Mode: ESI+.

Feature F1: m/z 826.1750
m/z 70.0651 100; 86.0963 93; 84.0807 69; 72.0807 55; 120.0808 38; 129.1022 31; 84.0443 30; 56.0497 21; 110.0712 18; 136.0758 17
Fragments with one fitting formula: 120.0808 C8H10N+, 86.0963 C5H12N+, 84.0807 C5H10N+, 72.0807 C4H10N+, 70.0651 C4H8N+. Possible markers: 120.0808 (phenylalanine immonium), 86.0963 (leucine or isoleucine immonium), 84.0807 (lysine or pipecolate immonium). Retention time: 298 s.

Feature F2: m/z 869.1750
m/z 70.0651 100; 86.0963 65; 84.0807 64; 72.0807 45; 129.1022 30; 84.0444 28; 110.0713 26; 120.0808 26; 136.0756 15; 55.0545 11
Fragments with one fitting formula: 129.1022 C6H13N2O+, 86.0963 C5H12N+, 84.0807 C5H10N+, 72.0807 C4H10N+, 70.0651 C4H8N+. Possible markers: 86.0963 (leucine or isoleucine immonium), 84.0807 (lysine or pipecolate immonium), 70.0651 (proline immonium). Retention time: 298 s.

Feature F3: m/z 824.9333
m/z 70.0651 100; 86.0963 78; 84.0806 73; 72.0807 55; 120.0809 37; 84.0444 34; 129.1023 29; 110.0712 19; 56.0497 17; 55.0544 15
Fragments with one fitting formula: 120.0809 C8H10N+, 86.0963 C5H12N+, 84.0806 C5H10N+, 72.0807 C4H10N+, 70.0651 C4H8N+. Possible markers: 120.0809 (phenylalanine immonium), 86.0963 (leucine or isoleucine immonium), 84.0806 (lysine or pipecolate immonium). Retention time: 299 s.

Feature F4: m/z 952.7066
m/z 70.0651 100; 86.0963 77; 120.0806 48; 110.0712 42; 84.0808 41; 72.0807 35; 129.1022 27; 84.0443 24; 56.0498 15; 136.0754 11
Fragments with one fitting formula: 120.0806 C8H10N+, 110.0712 C5H8N3+, 86.0963 C5H12N+, 84.0808 C5H10N+, 70.0651 C4H8N+. Possible markers: 120.0806 (phenylalanine immonium), 110.0712 (histidine immonium), 86.0963 (leucine or isoleucine immonium). Retention time: 301 s.

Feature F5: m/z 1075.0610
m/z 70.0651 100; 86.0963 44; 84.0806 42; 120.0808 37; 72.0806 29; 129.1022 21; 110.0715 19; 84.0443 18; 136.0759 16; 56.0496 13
Fragments with one fitting formula: 120.0808 C8H10N+, 86.0963 C5H12N+, 84.0806 C5H10N+, 72.0806 C4H10N+, 70.0651 C4H8N+. Possible markers: 120.0808 (phenylalanine immonium), 86.0963 (leucine or isoleucine immonium), 84.0806 (lysine or pipecolate immonium). Retention time: 302 s.

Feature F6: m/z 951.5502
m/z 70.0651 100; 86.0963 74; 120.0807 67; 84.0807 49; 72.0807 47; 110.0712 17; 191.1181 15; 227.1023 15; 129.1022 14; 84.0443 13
Fragments with one fitting formula: 120.0807 C8H10N+, 86.0963 C5H12N+, 84.0807 C5H10N+, 72.0807 C4H10N+, 70.0651 C4H8N+. Possible markers: 120.0807 (phenylalanine immonium), 86.0963 (leucine or isoleucine immonium), 84.0807 (lysine or pipecolate immonium). Retention time: 305 s.

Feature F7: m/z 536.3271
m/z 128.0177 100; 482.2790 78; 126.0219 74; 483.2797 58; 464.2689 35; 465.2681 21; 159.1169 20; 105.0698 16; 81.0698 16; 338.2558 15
Fragments with one fitting formula: 159.1169 C12H15+, 105.0698 C8H9+, 81.0698 C6H9+. Retention time: 306 s.

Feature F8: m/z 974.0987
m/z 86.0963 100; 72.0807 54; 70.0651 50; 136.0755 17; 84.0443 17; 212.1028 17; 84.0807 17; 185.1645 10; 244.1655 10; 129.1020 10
Fragments with one fitting formula: 136.0755 C8H10NO+, 86.0963 C5H12N+, 84.0443 C4H6NO+, 72.0807 C4H10N+, 70.0651 C4H8N+. Possible markers: 136.0755 (tyrosine immonium), 86.0963 (leucine or isoleucine immonium), 84.0443 (glutamate or glutamine fragment). Retention time: 313 s.

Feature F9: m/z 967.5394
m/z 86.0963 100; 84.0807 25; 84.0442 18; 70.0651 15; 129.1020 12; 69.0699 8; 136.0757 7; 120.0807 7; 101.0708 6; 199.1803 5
Fragments with one fitting formula: 129.1020 C6H13N2O+, 86.0963 C5H12N+, 84.0807 C5H10N+, 84.0442 C4H6NO+, 70.0651 C4H8N+. Possible markers: 86.0963 (leucine or isoleucine immonium), 84.0807 (lysine or pipecolate immonium), 84.0442 (glutamate or glutamine fragment). Retention time: 322 s.

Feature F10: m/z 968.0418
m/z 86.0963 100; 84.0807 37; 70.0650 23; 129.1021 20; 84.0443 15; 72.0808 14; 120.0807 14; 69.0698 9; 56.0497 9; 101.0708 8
Fragments with one fitting formula: 129.1021 C6H13N2O+, 86.0963 C5H12N+, 84.0807 C5H10N+, 84.0443 C4H6NO+, 70.0650 C4H8N+. Possible markers: 86.0963 (leucine or isoleucine immonium), 84.0807 (lysine or pipecolate immonium), 70.0650 (proline immonium). Retention time: 323 s.

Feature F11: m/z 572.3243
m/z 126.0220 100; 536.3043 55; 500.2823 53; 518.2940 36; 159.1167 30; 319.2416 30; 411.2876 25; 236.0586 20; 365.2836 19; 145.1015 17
Ion formula probably C29H50NO8S+. Likely class: Steroids and steroid derivatives. Retention time: 326 s.

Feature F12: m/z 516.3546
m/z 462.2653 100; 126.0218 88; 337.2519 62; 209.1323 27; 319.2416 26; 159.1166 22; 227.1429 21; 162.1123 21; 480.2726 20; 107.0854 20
Ion formula probably C27H51N2O5S+. What was isolated is the M+1 isotope of that ion. Retention time: 335 s.

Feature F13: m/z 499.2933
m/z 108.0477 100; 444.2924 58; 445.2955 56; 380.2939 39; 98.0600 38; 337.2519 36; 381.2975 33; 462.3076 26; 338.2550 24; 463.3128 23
Fragments with one fitting formula: 98.0600 C5H8NO+. Retention time: 336 s.

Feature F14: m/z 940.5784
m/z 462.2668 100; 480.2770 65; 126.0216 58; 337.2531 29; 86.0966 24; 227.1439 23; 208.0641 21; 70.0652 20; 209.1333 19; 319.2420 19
Fragments with one fitting formula: 86.0966 C5H12N+, 70.0652 C4H8N+. Possible markers: 86.0966 (leucine or isoleucine immonium), 70.0652 (proline immonium). Retention time: 339 s.

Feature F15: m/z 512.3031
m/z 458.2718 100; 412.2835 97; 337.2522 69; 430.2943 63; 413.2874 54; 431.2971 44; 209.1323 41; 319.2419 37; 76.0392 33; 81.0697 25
[M+H]+ of C27H45NO6S; probably Cys-CA, CC(CCC(=O)NC(CS)C(=O)O)C1CCC2C3C(O)CC4CC(O)CCC4(C)C3CC(O)C12C or a near isomer. Likely class: Steroids and steroid derivatives. Retention time: 343 s.
Chance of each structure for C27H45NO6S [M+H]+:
- Cys-CA, CC(CCC(=O)NC(CS)C(=O)O)C1CCC2C3C(O)CC4CC(O)CCC4(C)C3CC(O)C12C, p=0.30
- none of these, p=0.70

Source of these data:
Source: Mus musculus
Mass spectrometer: Q Exactive
Sample metadata: genotype: Baat knockout; material: jejunum; extract: 70% methanol
Project: BAAT knockout mouse metabolome
